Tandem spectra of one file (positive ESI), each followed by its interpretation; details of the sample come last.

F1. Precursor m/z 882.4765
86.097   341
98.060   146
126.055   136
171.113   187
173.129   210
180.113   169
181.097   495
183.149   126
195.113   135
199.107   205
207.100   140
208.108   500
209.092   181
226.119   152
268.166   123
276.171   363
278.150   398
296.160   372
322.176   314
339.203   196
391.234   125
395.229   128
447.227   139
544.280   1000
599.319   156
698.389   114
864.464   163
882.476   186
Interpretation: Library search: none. No formula scored well. Precursor loses H2O to 864.464. Small ions: 126.055 C6H8NO2+, 98.060 C5H8NO+, 86.097 C5H12N+. Possible markers: 86.097 (leucine or isoleucine immonium). Retention time: 2.8 min.

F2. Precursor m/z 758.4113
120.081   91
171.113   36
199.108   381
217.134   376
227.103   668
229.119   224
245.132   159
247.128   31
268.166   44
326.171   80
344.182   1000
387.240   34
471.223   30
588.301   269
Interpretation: Likely formula C37H55N7O10 ([M+H]+, ion C37H56N7O10+). Retention time: 2.8 min.
Peaks: 120.081 = C8H10N+ | 199.108 = C9H15N2O3+ | 217.134 = C13H17N2O+ | 245.132 = C19H17+ | 268.166 = C13H22N3O3+
Possible structures for C37H55N7O10 [M+H]+ (probability): CC(NC(=O)C(N)C(C)C)C(=O)N1CCCC1C(=O)NC(Cc1ccccc1)C(=O)N1CCCC1C(=O)NC(CCC(=O)O)C(=O)NC(C(=O)O)C(C)C (in silico) 0.15 | other 0.85

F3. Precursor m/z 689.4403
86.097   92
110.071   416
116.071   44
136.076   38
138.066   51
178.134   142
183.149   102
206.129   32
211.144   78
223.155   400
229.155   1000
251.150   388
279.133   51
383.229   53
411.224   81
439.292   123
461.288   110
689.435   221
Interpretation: [M+H]+ of C34H56N8O7; a weak lead is CC(C)CC(NC(=O)C1CCCN1C(=O)C(CC(C)C)NC(=O)C1CCCN1C(=O)C(CC(C)C)NC(=O)C(N)Cc1cnc[nH]1)C(=O)O or something close to it. Retention time: 2.7 min.
Peaks: 86.097 = C5H12N+ | 110.071 = C5H8N3+ | 116.071 = C5H10NO2+ | 138.066 = C6H8N3O+ | 178.134 = C10H16N3+ | 183.149 = C10H19N2O+ | 211.144 = C11H19N2O2+ | 223.155 = C11H19N4O+ | 229.155 = C11H21N2O3+ | 279.133 = C14H19N2O4+ | 689.435 = C34H57N8O7+ (precursor)
Possible structures for C34H56N8O7 [M+H]+ (probability): CC(C)CC(NC(=O)C1CCCN1C(=O)C(CC(C)C)NC(=O)C1CCCN1C(=O)C(CC(C)C)NC(=O)C(N)Cc1cnc[nH]1)C(=O)O 0.31 | CC(C)CC(N)C(=O)NC(Cc1cnc[nH]1)C(=O)NC(CC(C)C)C(=O)N1CCCC1C(=O)NC(CC(C)C)C(=O)N1CCCC1C(=O)O 0.04 | other 0.65

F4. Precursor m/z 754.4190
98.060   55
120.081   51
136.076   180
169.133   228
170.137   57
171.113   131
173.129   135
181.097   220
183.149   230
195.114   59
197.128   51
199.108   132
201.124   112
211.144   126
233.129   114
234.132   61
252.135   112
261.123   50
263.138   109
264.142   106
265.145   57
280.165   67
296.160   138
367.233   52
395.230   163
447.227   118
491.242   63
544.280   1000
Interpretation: Likely formula C35H59N7O9S ([M+H]+, ion C35H60N7O9S+). Retention time: 2.7 min.
Peaks: 98.060 = C5H8NO+ | 120.081 = C8H10N+ | 136.076 = C8H10NO+ | 169.133 = C9H17N2O+ | 171.113 = C8H15N2O2+ | 173.129 = C8H17N2O2+ | 181.097 = C9H13N2O2+ | 183.149 = C10H19N2O+ | 195.114 = C10H15N2O2+ | 197.128 = C10H17N2O2+ | 199.108 = C9H15N2O3+ | 201.124 = C9H17N2O3+ | 211.144 = C11H19N2O2+ | 233.129 = C13H17N2O2+ | 252.135 = C12H18N3O3+ | 261.123 = C14H17N2O3+ | 263.138 = C14H19N2O3+ | 280.165 = C14H22N3O3+ | 395.230 = C19H31N4O5+ | 447.227 = C19H35N4O6S+
Possible structures for C35H59N7O9S [M+H]+ (probability): CCC(C)C(NC(=O)C1CCCN1)C(=O)N1CCCC1C(=O)N1CCCC1C(=O)NC(C(=O)NC(C(=O)NC(CCSC)C(=O)O)C(C)C)C(C)O (in silico) 0.11 | other 0.89

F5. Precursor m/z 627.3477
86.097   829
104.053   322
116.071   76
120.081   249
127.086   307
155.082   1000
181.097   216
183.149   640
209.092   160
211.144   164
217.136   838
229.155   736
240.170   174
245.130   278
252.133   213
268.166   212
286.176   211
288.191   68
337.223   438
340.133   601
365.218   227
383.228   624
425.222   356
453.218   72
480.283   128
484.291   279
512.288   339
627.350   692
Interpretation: Best ion formula, uncertain: C32H47N6O7+. Retention time: 2.8 min.
Peaks: 86.097 = C5H12N+ | 116.071 = C5H10NO2+ | 120.081 = C8H10N+ | 127.086 = C6H11N2O+ | 155.082 = C7H11N2O2+ | 181.097 = C9H13N2O2+ | 183.149 = C10H19N2O+ | 209.092 = C10H13N2O3+ | 211.144 = C11H19N2O2+ | 229.155 = C11H21N2O3+ | 245.130 = C14H17N2O2+ | 252.133 = C12H18N3O3+ | 268.166 = C13H22N3O3+ | 286.176 = C13H24N3O4+ | 340.133 = C23H18NO2+ | 365.218 = C18H29N4O4+ | 383.228 = C18H31N4O5+ | 453.218 = C29H29N2O3+ | 480.283 = C23H38N5O6+ | 484.291 = C26H38N5O4+ | 512.288 = C27H38N5O5+ | 627.350 = C32H47N6O7+ (precursor)
Possible structures for C32H46N6O7 [M+H]+ (probability): Isoleucine, L-prolyl-phenylalanyl-prolylglycyl-prolyl-, CCC(C)C(NC(=O)C1CCCN1C(=O)CNC(=O)C1CCCN1C(=O)C(Cc1ccccc1)NC(=O)C1CCCN1)C(=O)O 0.29 | other 0.71

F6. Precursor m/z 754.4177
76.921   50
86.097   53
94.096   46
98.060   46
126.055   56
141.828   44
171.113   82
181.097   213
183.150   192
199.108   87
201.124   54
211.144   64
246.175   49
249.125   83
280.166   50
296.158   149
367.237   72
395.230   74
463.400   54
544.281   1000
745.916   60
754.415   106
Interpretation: Likely formula C35H59N7O9S ([M+H]+, ion C35H60N7O9S+). Retention time: 2.8 min.
Peaks: 86.097 = C5H12N+ | 98.060 = C5H8NO+ | 126.055 = C6H8NO2+ | 171.113 = C8H15N2O2+ | 181.097 = C9H13N2O2+ | 183.150 = C10H19N2O+ | 199.108 = C9H15N2O3+ | 201.124 = C9H17N2O3+ | 211.144 = C11H19N2O2+ | 246.175 = C10H24N5S+ | 280.166 = C14H22N3O3+ | 754.415 = C35H60N7O9S+ (precursor)
Possible structures for C35H59N7O9S [M+H]+ (probability): CCC(C)C(NC(=O)C1CCCN1)C(=O)N1CCCC1C(=O)N1CCCC1C(=O)NC(C(=O)NC(C(=O)NC(CCSC)C(=O)O)C(C)C)C(C)O (in silico) 0.11 | other 0.89

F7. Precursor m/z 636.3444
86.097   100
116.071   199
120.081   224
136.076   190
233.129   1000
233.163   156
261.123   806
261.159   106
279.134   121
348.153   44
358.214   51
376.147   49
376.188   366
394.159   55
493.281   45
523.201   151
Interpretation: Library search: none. No formula scored well. Small ions: 136.076 C8H10NO+, 120.081 C8H10N+, 116.071 C5H10NO2+, 86.097 C5H12N+. Possible markers: 136.076 (tyrosine immonium), 120.081 (phenylalanine immonium). Retention time: 2.8 min.

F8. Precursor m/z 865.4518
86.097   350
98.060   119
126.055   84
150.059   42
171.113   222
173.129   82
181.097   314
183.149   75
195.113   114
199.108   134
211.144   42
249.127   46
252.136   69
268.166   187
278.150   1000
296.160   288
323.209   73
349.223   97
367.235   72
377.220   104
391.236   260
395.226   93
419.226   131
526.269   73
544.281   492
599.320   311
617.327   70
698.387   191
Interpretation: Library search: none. No formula scored well. Small ions: 126.055 C6H8NO2+, 98.060 C5H8NO+, 86.097 C5H12N+. Possible markers: 86.097 (leucine or isoleucine immonium). Retention time: 2.9 min.

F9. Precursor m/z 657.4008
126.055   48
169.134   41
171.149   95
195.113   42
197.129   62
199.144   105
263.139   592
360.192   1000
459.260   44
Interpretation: [M+H]+ of C34H52N6O7; probably CC(C)C(N)C(=O)NC(C(=O)NC(C(=O)N1CCCC1C(=O)N1CCCC1C(=O)NC(Cc1ccccc1)C(=O)O)C(C)C)C(C)C or a near isomer. Likely class: Polypeptides. Retention time: 2.9 min.
Peaks: 126.055 = C6H8NO2+ | 169.134 = C9H17N2O+ | 171.149 = C9H19N2O+ | 195.113 = C10H15N2O2+ | 197.129 = C10H17N2O2+ | 199.144 = C10H19N2O2+ | 263.139 = C14H19N2O3+ | 360.192 = C19H26N3O4+ | 459.260 = C24H35N4O5+
Possible structures for C34H52N6O7 [M+H]+ (probability): CC(C)C(N)C(=O)NC(C(=O)NC(C(=O)N1CCCC1C(=O)N1CCCC1C(=O)NC(Cc1ccccc1)C(=O)O)C(C)C)C(C)C 0.72 | other 0.28

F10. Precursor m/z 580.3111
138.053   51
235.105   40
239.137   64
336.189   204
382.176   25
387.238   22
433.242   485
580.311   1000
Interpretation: [M+Na]+ of C29H43N5O6; probably CC(C)C(N)C(=O)NC(C(=O)N1CCCC1C(=O)N1CCCC1C(=O)NC(Cc1ccccc1)C(=O)O)C(C)C or a near isomer. Likely class: Polypeptides. Retention time: 2.7 min.
Peaks: 138.053 = C5H9NNaO2+ | 235.105 = C10H16N2NaO3+ | 239.137 = C10H20N2NaO3+ | 433.242 = C20H34N4NaO5+ | 580.311 = C29H43N5NaO6+ (precursor)
Possible structures for C29H43N5O6 [M+Na]+ (probability): CC(C)C(N)C(=O)NC(C(=O)N1CCCC1C(=O)N1CCCC1C(=O)NC(Cc1ccccc1)C(=O)O)C(C)C 0.78 | other 0.22

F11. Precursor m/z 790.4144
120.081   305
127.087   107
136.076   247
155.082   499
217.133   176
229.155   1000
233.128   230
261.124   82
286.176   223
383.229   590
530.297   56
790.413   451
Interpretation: [M+H]+ of C41H55N7O9; probably CCC(C)C(NC(=O)C1CCCN1C(=O)CNC(=O)C1CCCN1C(=O)C(Cc1ccccc1)NC(=O)C1CCCN1C(=O)C(N)Cc1ccc(O)cc1)C(=O)O or a near isomer. Retention time: 3.1 min.
Peaks: 120.081 = C8H10N+ | 127.087 = C6H11N2O+ | 136.076 = C8H10NO+ | 155.082 = C7H11N2O2+ | 217.133 = C13H17N2O+ | 229.155 = C11H21N2O3+ | 233.128 = C13H17N2O2+ | 261.124 = C14H17N2O3+ | 286.176 = C13H24N3O4+ | 530.297 = C27H40N5O6+ | 790.413 = C41H56N7O9+ (precursor)
Possible structures for C41H55N7O9 [M+H]+ (probability): CCC(C)C(NC(=O)C1CCCN1C(=O)CNC(=O)C1CCCN1C(=O)C(Cc1ccccc1)NC(=O)C1CCCN1C(=O)C(N)Cc1ccc(O)cc1)C(=O)O 0.76 | other 0.24

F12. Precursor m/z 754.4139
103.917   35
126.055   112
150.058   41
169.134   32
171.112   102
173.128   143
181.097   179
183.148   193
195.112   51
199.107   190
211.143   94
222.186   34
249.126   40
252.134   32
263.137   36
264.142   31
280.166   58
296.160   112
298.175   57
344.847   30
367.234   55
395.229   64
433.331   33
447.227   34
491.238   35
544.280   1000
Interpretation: Likely formula C35H59N7O9S ([M+H]+, ion C35H60N7O9S+). A better scan would help confirm this. Retention time: 2.8 min.
Peaks: 126.055 = C6H8NO2+ | 150.058 = C5H12NO2S+ | 171.112 = C8H15N2O2+ | 173.128 = C8H17N2O2+ | 181.097 = C9H13N2O2+ | 183.148 = C10H19N2O+ | 195.112 = C10H15N2O2+ | 199.107 = C9H15N2O3+ | 280.166 = C14H22N3O3+ | 296.160 = C14H22N3O4+

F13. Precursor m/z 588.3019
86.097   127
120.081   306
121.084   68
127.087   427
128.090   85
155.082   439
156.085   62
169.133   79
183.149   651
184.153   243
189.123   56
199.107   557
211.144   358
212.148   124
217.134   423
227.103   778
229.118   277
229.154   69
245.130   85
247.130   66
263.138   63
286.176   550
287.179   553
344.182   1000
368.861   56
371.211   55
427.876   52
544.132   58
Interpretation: Likely formula C29H41N5O8 ([M+H]+, ion C29H42N5O8+). Retention time: 2.7 min.
Peaks: 86.097 = C5H12N+ | 120.081 = C8H10N+ | 127.087 = C6H11N2O+ | 155.082 = C7H11N2O2+ | 169.133 = C9H17N2O+ | 183.149 = C10H19N2O+ | 189.123 = C8H17N2O3+ | 199.107 = C9H15N2O3+ | 211.144 = C11H19N2O2+ | 217.134 = C13H17N2O+ | 227.103 = C10H15N2O4+ | 229.118 = C10H17N2O4+ | 229.154 = C11H21N2O3+ | 245.130 = C14H17N2O2+ | 247.130 = C10H19N2O5+ | 286.176 = C13H24N3O4+ | 287.179 = C22H23+ | 344.182 = C15H26N3O6+

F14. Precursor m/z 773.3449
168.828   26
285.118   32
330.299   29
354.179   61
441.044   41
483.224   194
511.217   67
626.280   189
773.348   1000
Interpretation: Likely formula C38H50N6O10 ([M+Na]+, ion C38H50N6NaO10+). A better scan would help confirm this. Retention time: 2.7 min.
Peaks: 354.179 = C18H25N3NaO3+ | 773.348 = C38H50N6NaO10+ (precursor)
Possible structures for C38H50N6O10 [M+Na]+ (probability): CC(C)C(NC(=O)C1CCCN1C(=O)C(N)Cc1ccc(O)cc1)C(=O)NC(CCC(=O)O)C(=O)N1CCCC1C(=O)NC(Cc1ccccc1)C(=O)O 0.38 | CC(C)C(NC(=O)C(N)Cc1ccc(O)cc1)C(=O)N1CCCC1C(=O)NC(CCC(=O)O)C(=O)N1CCCC1C(=O)NC(Cc1ccccc1)C(=O)O 0.06 | other 0.56

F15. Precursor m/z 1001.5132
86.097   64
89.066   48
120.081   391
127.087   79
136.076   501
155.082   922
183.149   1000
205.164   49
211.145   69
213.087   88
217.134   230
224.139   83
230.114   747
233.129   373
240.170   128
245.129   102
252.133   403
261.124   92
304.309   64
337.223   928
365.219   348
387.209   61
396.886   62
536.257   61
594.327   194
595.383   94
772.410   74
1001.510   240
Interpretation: [M+H]+ of C50H68N10O12; a weak lead is CCC(C)C(NC(=O)C1CCCN1C(=O)CNC(=O)C1CCCN1C(=O)C(Cc1ccccc1)NC(=O)C1CCCN1C(=O)C(N)Cc1ccc(O)cc1)C(=O)N1CCCC1C(=O)NC(CC(N)=O)C(=O)O or something close to it. Retention time: 2.9 min.
Peaks: 86.097 = C5H12N+ | 120.081 = C8H10N+ | 127.087 = C6H11N2O+ | 136.076 = C8H10NO+ | 155.082 = C7H11N2O2+ | 183.149 = C10H19N2O+ | 213.087 = C9H13N2O4+ | 217.134 = C13H17N2O+ | 224.139 = C11H18N3O2+ | 233.129 = C13H17N2O2+ | 240.170 = C12H22N3O2+ | 245.129 = C14H17N2O2+ | 252.133 = C12H18N3O3+ | 261.124 = C14H17N2O3+ | 1001.510 = C50H69N10O12+ (precursor)
Possible structures for C50H68N10O12 [M+H]+ (probability): CCC(C)C(NC(=O)C1CCCN1C(=O)CNC(=O)C1CCCN1C(=O)C(Cc1ccccc1)NC(=O)C1CCCN1C(=O)C(N)Cc1ccc(O)cc1)C(=O)N1CCCC1C(=O)NC(CC(N)=O)C(=O)O 0.39 | other 0.61

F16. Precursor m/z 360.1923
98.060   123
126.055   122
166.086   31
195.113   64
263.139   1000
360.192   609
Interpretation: [M+H]+ of C19H25N3O4; a weak lead is Pro-Pro-Phe, O=C(O)C(Cc1ccccc1)NC(=O)C1CCCN1C(=O)C1CCCN1 or something close to it. Likely class: Polypeptides. Retention time: 3.0 min.
Peaks: 98.060 = C5H8NO+ | 126.055 = C6H8NO2+ | 195.113 = C10H15N2O2+ | 263.139 = C14H19N2O3+ (C5H7NO lost) | 360.192 = C19H26N3O4+ (precursor)
Possible structures for C19H25N3O4 [M+H]+ (probability): Pro-Pro-Phe, O=C(O)C(Cc1ccccc1)NC(=O)C1CCCN1C(=O)C1CCCN1 0.33 | Pro-Phe-Pro, O=C(NC(Cc1ccccc1)C(=O)N1CCCC1C(=O)O)C1CCCN1 0.09 | other 0.58

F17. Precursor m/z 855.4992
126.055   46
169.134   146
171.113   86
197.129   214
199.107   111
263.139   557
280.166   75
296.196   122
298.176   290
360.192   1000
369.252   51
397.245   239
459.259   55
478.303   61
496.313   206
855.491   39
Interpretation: [M+H]+ of C43H66N8O10; a weak lead is CC(C)C(NC(=O)C(NC(=O)C1CCCN1C(=O)C(N)C(C)O)C(C)C)C(=O)NC(C(=O)N1CCCC1C(=O)N1CCCC1C(=O)NC(Cc1ccccc1)C(=O)O)C(C)C or something close to it. Likely class: Polypeptides. Retention time: 3.1 min.
Peaks: 126.055 = C6H8NO2+ | 169.134 = C9H17N2O+ | 171.113 = C8H15N2O2+ | 197.129 = C10H17N2O2+ | 199.107 = C9H15N2O3+ | 263.139 = C14H19N2O3+ | 280.166 = C14H22N3O3+ | 296.196 = C15H26N3O3+ | 298.176 = C14H24N3O4+ | 855.491 = C43H67N8O10+ (precursor)
Possible structures for C43H66N8O10 [M+H]+ (probability): CC(C)C(NC(=O)C(NC(=O)C1CCCN1C(=O)C(N)C(C)O)C(C)C)C(=O)NC(C(=O)N1CCCC1C(=O)N1CCCC1C(=O)NC(Cc1ccccc1)C(=O)O)C(C)C 0.64 | other 0.36

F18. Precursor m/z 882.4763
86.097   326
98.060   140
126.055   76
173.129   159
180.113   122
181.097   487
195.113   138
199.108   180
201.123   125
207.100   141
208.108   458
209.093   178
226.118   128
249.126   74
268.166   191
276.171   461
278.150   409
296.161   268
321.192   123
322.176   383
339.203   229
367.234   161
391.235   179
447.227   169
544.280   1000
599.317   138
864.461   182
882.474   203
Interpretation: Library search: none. No formula scored well. Small ions: 173.129 C8H17N2O2+, 86.097 C5H12N+. Possible markers: 86.097 (leucine or isoleucine immonium). Retention time: 2.7 min.

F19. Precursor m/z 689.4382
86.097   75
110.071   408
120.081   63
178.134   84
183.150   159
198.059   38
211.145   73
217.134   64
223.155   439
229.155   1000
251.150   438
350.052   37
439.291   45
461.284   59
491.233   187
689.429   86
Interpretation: [M+H]+ of C34H56N8O7; a weak lead is CC(C)CC(NC(=O)C1CCCN1C(=O)C(CC(C)C)NC(=O)C1CCCN1C(=O)C(CC(C)C)NC(=O)C(N)Cc1cnc[nH]1)C(=O)O or something close to it. Retention time: 2.9 min.
Peaks: 86.097 = C5H12N+ | 110.071 = C5H8N3+ | 120.081 = C8H10N+ | 178.134 = C10H16N3+ | 183.150 = C10H19N2O+ | 211.145 = C11H19N2O2+ | 217.134 = C13H17N2O+ | 223.155 = C11H19N4O+ | 229.155 = C11H21N2O3+ | 461.284 = C18H37N8O6+ | 689.429 = C34H57N8O7+ (precursor)
Possible structures for C34H56N8O7 [M+H]+ (probability): CC(C)CC(NC(=O)C1CCCN1C(=O)C(CC(C)C)NC(=O)C1CCCN1C(=O)C(CC(C)C)NC(=O)C(N)Cc1cnc[nH]1)C(=O)O 0.31 | CC(C)CC(N)C(=O)NC(Cc1cnc[nH]1)C(=O)NC(CC(C)C)C(=O)N1CCCC1C(=O)NC(CC(C)C)C(=O)N1CCCC1C(=O)O 0.04 | other 0.65

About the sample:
The study covers: Pseudomonas, Bacillus
MS platform: Q Exactive
Study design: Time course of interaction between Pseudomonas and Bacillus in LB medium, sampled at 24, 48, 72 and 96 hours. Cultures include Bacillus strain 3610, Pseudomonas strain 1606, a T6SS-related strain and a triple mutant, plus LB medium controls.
Time: 48 hours
Title: Pseud Bac timecourse
